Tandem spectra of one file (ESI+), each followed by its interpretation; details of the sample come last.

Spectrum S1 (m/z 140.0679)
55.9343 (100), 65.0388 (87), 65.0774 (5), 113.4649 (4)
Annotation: Tentative composition C5H11NNaO2+. A better scan would help confirm this. Some main peaks are unassigned, so the spectrum may be mixed. RT 5.4 min.

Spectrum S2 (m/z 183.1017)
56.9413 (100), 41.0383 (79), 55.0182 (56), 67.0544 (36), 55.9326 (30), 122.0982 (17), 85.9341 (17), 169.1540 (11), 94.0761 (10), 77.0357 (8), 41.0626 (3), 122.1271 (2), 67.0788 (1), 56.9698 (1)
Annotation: Tentative composition C10H15O3+. Some main peaks are unassigned, so the spectrum may be mixed. RT 5.7 min.

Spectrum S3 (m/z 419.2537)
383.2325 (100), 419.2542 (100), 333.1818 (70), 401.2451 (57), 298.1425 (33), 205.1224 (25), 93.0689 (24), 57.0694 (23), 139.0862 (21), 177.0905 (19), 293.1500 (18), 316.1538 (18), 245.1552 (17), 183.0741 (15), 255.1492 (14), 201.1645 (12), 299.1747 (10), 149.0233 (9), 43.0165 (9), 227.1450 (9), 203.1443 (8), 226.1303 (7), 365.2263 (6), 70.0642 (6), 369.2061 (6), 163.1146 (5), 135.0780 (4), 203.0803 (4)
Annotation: Tentative composition C23H35N2O5+. (p = 0.83). RT 6.3 min.
Fragment ions: 419.2542 precursor | 383.2325 C23H31N2O3+ loss of 2 H2O | 316.1538 C18H22NO4+ | 299.1747 C18H23N2O2+ | 293.1500 C15H21N2O4+ | 255.1492 C16H19N2O+ | 205.1224 C13H17O2+ | 177.0905 C11H13O2+ | 149.0233 C8H5O3+ | 139.0862 C7H11N2O+ | 93.0689 C7H9+ | 70.0642 C4H8N+ | 57.0694 C4H9+

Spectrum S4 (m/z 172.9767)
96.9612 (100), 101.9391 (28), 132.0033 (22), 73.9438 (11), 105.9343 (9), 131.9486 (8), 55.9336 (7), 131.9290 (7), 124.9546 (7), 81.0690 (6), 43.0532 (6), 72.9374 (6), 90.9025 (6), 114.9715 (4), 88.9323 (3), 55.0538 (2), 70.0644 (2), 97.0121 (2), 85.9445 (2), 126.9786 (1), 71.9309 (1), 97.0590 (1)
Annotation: Reads as inorganic or metal-containing ion. (p = 0.80). RT 5.8 min.

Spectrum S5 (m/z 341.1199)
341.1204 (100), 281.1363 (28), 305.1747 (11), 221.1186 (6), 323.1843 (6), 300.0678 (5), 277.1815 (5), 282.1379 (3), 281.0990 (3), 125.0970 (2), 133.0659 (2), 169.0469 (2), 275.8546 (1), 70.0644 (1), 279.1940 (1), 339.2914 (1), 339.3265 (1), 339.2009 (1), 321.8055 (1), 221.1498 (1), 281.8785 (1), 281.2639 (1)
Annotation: Tentative composition C14H22NaO8+. A better scan would help confirm this. RT 6.8 min.

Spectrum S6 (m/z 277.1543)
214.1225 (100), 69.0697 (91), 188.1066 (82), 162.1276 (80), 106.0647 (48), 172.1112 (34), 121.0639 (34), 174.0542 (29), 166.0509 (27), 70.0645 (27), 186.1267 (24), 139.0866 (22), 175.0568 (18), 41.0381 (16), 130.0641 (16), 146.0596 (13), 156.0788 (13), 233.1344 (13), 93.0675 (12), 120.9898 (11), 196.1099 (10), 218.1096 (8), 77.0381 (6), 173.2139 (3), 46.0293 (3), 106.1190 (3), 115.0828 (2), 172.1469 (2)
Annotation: Ion formula C15H21N2O3+; adduct and structure open. A better scan would help confirm this. (p = 0.94). RT 6.1 min.
Fragment ions: 214.1225 C14H16NO+ loss of CH5NO2 | 196.1099 C11H16O3+• | 188.1066 C12H14NO+ loss of C3H7NO2 | 186.1267 C13H16N+ loss of C2H5NO3 | 174.0542 C10H8NO2+ | 172.1112 C12H14N+ | 162.1276 C11H16N+ | 146.0596 C9H8NO+ | 139.0866 C7H11N2O+ | 130.0641 C9H8N+ | 121.0639 C8H9O+ | 106.0647 C7H8N+ | 77.0381 C6H5+ | 70.0645 C4H8N+ | 69.0697 C5H9+ | 41.0381 C3H5+

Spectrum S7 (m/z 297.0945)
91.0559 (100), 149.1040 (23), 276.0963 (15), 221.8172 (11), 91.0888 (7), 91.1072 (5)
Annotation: Ion formula C12H18NaO7+; adduct and structure open. This ion alone may not settle the call. Some main peaks are unassigned, so the spectrum may be mixed. RT 5.7 min.

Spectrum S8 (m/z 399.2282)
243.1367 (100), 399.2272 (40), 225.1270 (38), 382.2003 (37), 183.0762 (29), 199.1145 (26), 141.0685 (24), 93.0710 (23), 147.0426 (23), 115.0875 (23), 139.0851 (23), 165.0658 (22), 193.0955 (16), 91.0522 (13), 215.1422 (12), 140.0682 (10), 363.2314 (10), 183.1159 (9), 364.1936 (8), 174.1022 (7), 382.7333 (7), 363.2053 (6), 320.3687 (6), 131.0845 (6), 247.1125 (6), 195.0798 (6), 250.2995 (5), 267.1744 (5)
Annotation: Mass differences fit NH3 to 382.2003. Small ions: 174.1022 C10H12N3+. RT 6.8 min.

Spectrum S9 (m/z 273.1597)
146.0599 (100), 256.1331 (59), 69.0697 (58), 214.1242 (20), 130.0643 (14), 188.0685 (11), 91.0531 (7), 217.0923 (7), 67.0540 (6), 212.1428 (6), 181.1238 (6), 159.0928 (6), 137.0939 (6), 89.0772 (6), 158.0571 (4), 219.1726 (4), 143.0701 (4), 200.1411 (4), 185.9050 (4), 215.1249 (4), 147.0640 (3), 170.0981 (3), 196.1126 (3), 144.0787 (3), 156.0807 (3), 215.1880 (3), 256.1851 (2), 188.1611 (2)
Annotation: Ion C16H21N2O2+, likely [M+H]+ of C16H20N2O2; structure open. A better scan would help confirm this. (p = 0.92). RT 6.1 min.
Fragment ions: 256.1331 C16H18NO2+ loss of NH3 | 212.1428 C15H18N+ loss of CH3NO2 | 146.0599 C9H8NO+ | 130.0643 C9H8N+ | 91.0531 C7H7+ | 69.0697 C5H9+ | 67.0540 C5H7+
Ranked candidates for C16H20N2O2 [M+H]+: CC(C)=CCc1cccc2[nH]cc(CC(N)C(=O)O)c12 (0.18) | R-n-dmat, C=CC(C)(C)n1cc(CC(N)C(=O)O)c2ccccc21 (0.11) | 2-amino-3-[1-(3-methylbut-2-enyl)indol-3-yl]propanoic acid, CC(C)=CCn1cc(CC(N)C(=O)O)c2ccccc21 (0.04) | 7-(3-methylbut-2-enyl)-tryptophan, CC(C)=CCc1cccc2c(CC(N)C(=O)O)c[nH]c12 (0.03) | CC(C)=CCc1ccc2c(CC(N)C(=O)O)c[nH]c2c1 (0.03) | none of these (0.61)

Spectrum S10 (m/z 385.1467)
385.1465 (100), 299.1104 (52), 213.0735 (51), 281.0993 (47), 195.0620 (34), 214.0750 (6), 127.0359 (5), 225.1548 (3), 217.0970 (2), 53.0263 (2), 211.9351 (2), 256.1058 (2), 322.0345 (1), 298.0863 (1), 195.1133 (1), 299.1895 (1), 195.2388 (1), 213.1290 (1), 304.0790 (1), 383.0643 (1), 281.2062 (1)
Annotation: [M+Na]+ of C16H26O9, probably CC(O)CC(=O)OC(C)CC(=O)OC(C)CC(=O)OC(C)CC(=O)O. (p = 0.78). RT 6.2 min.
Fragment ions: 385.1465 precursor | 299.1104 C12H20NaO7+ loss of C4H6O2 | 281.0993 C12H18NaO6+ | 213.0735 C8H14NaO5+ | 195.0620 C8H12NaO4+ | 127.0359 C4H8NaO3+
Ranked candidates for C16H26O9 [M+Na]+: CC(O)CC(=O)OC(C)CC(=O)OC(C)CC(=O)OC(C)CC(=O)O (0.78) | none of these (0.22)

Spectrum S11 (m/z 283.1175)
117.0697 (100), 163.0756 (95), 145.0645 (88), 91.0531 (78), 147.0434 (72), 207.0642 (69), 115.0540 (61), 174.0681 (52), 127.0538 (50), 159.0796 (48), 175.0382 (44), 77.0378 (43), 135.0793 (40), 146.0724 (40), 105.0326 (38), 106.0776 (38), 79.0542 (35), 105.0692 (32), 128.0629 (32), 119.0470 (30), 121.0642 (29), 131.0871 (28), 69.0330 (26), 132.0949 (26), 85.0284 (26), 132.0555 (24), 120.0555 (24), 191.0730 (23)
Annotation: Ion C14H19O6+, likely [M+H]+ of C14H18O6; structure open. (p = 0.84). RT 6.9 min.
Fragment ions: 207.0642 C11H11O4+ loss of C3H8O2 | 174.0681 C11H10O2+• | 163.0756 C10H11O2+ | 159.0796 C11H11O+ | 147.0434 C9H7O2+ | 146.0724 C10H10O+• | 145.0645 C10H9O+ | 135.0793 C9H11O+ | 127.0538 C10H7+ | 121.0642 C8H9O+ | 117.0697 C9H9+ | 115.0540 C9H7+ | 106.0776 C8H10+• | 105.0692 C8H9+ | 105.0326 C7H5O+ | 85.0284 C4H5O2+ | 79.0542 C6H7+ | 77.0378 C6H5+ | 69.0330 C4H5O+

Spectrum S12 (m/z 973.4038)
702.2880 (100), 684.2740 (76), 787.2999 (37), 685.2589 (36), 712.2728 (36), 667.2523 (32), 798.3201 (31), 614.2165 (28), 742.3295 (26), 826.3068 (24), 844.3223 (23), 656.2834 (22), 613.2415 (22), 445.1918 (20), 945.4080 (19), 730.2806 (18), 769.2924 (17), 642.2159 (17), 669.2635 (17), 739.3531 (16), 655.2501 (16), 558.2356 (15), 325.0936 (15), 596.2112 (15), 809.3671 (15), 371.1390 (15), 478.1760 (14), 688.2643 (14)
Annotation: Tentative composition C46H57N10O14+. A better scan would help confirm this. (p = 0.67). RT 5.7 min.
Fragment ions: 945.4080 C45H57N10O13+ loss of CO | 844.3223 C40H46N9O12+ | 787.2999 C33H43N10O13+ | 688.2643 C40H38N3O8+

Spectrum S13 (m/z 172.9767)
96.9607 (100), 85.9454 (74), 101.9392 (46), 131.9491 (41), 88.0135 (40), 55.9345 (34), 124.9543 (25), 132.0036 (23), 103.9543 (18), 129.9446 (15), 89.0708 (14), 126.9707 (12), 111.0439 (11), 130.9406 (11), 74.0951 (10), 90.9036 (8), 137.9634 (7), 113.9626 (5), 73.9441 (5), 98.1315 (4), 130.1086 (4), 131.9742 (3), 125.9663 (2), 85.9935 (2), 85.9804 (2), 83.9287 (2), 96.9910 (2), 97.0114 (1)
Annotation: Reads as inorganic or metal-containing ion. (p = 0.80). RT 7.0 min.

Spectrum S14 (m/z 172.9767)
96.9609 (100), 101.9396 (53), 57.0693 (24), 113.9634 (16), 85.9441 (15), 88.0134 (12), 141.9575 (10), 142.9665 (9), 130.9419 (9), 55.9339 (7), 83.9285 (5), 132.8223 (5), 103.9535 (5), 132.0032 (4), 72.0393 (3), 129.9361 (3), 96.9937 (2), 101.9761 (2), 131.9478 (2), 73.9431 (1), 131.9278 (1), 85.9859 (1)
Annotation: Reads as inorganic or metal-containing ion. (p = 0.80). RT 6.7 min.

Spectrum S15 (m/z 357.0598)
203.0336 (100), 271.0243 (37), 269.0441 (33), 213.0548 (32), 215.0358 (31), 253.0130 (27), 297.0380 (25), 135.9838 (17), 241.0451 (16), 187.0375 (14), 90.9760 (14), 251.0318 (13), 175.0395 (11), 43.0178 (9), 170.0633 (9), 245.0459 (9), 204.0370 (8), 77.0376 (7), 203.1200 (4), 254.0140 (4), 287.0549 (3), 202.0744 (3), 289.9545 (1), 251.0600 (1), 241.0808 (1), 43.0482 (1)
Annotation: Tentative composition C18H13O8+. (p = 0.89). RT 6.6 min.
Fragment ions: 297.0380 C16H9O6+ loss of C2H4O2 | 269.0441 C15H9O5+ loss of C3H4O3 | 213.0548 C13H9O3+ | 203.0336 C11H7O4+ | 175.0395 C10H7O3+ | 77.0376 C6H5+ | 43.0178 C2H3O+

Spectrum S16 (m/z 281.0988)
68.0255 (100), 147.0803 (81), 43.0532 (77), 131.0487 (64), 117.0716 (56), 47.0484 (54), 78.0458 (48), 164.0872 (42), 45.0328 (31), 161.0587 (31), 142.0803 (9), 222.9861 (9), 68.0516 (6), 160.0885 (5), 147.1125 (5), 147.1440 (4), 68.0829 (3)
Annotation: Tentative composition C12H18NaO6+. A better scan would help confirm this. (p = 0.72). RT 7.0 min.
Fragment ions: 161.0587 C10H9O2+ | 147.0803 C10H11O+ | 131.0487 C9H7O+ | 78.0458 C6H6+• | 47.0484 C2H7O+ | 45.0328 C2H5O+ | 43.0532 C3H7+

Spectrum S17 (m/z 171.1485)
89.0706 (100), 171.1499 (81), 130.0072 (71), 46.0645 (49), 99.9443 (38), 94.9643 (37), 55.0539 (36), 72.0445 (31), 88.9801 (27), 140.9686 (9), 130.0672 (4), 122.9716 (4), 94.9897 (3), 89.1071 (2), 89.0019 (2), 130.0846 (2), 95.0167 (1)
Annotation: Ion C9H19N2O+, likely [M+H]+ of C9H18N2O; structure open. (p = 0.70). RT 5.7 min.
Fragment ions: 171.1499 precursor | 89.0706 C3H9N2O+ loss of C6H10 | 72.0445 C3H6NO+ loss of C6H13N | 55.0539 C4H7+ | 46.0645 C2H8N+
Ranked candidates for C9H18N2O [M+H]+: 3-Cyclohexyl-1,1-dimethylurea, CN(C)C(=O)NC1CCCCC1 (0.29) | none of these (0.71)

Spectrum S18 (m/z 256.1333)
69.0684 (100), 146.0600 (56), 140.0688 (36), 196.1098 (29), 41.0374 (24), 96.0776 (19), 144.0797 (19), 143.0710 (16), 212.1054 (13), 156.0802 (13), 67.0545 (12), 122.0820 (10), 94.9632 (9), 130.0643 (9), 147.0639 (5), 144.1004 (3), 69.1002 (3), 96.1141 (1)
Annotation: Tentative composition C16H18NO2+. A better scan would help confirm this. RT 6.1 min.

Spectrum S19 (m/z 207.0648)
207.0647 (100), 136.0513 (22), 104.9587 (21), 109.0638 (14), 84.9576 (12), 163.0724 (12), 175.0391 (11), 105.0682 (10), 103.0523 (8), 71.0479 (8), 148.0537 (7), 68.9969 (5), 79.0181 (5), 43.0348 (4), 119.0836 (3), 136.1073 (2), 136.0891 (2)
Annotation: Tentative composition C11H11O4+. RT 6.2 min.

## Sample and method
Organism: Aspergillus section Flavi
Instrument: Agilent Quadrupole Time-of-Flight LC/MS
Preparation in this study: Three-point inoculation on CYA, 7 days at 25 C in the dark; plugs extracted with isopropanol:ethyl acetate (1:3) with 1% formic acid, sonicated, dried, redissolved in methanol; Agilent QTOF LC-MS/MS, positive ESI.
Time: 7 days
Material: agar culture plugs
Medium: Czapek yeast agar (CYA)
Extract: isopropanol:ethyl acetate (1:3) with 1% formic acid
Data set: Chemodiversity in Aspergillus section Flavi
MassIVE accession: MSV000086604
